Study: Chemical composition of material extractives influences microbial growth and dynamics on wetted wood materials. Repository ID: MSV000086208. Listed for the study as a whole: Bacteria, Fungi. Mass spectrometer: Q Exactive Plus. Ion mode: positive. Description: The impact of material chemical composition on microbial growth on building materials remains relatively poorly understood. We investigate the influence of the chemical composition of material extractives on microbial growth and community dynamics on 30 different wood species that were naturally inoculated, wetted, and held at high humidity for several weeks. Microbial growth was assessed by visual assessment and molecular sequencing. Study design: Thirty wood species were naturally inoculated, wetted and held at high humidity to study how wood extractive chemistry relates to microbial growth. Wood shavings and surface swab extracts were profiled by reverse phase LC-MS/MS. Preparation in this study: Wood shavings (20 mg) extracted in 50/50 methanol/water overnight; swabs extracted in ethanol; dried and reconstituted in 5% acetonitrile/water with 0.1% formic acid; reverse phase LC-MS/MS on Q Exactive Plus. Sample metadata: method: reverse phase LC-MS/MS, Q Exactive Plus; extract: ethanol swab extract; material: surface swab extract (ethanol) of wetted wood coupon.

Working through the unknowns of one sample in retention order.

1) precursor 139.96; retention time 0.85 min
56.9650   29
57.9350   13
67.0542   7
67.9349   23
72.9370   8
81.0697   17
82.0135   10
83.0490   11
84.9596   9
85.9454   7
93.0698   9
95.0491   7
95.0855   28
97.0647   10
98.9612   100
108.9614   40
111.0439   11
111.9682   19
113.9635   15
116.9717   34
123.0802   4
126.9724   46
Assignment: Reads as inorganic or metal-containing ion.

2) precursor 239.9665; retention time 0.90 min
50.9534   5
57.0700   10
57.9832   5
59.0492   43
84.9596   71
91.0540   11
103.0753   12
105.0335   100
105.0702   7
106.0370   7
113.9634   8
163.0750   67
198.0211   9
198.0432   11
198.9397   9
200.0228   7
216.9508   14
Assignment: Reads as inorganic or metal-containing ion. A better scan would help confirm this.

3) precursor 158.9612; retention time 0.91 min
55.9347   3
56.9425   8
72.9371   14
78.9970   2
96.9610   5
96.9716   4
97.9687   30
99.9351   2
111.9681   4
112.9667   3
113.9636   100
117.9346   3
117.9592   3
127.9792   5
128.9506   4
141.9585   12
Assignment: Reads as inorganic or metal-containing ion.

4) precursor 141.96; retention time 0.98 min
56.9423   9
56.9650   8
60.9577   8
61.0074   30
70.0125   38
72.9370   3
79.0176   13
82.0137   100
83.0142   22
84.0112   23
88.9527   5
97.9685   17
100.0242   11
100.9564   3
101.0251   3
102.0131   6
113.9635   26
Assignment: Reads as iron adduct ion (FeC3H4NO2+). A better scan would help confirm this.

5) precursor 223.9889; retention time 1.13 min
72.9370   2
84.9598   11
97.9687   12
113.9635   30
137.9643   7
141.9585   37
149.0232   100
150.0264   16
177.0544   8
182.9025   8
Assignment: Reads as inorganic or metal-containing ion.

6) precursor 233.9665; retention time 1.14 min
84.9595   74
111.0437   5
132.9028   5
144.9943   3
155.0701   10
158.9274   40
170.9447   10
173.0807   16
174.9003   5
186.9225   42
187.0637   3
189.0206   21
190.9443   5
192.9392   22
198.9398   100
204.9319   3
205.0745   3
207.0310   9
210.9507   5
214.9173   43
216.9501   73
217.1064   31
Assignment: Reads as inorganic or metal-containing ion.

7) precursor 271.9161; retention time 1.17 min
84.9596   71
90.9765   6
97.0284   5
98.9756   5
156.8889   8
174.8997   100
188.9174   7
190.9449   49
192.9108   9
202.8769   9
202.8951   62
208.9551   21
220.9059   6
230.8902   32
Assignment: Reads as inorganic or metal-containing ion.

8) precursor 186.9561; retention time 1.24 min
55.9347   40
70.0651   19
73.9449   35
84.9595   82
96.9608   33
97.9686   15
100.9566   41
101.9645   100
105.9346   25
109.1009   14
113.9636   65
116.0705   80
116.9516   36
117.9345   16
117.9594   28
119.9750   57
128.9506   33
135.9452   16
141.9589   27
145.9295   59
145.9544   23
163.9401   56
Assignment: Reads as inorganic or metal-containing ion.
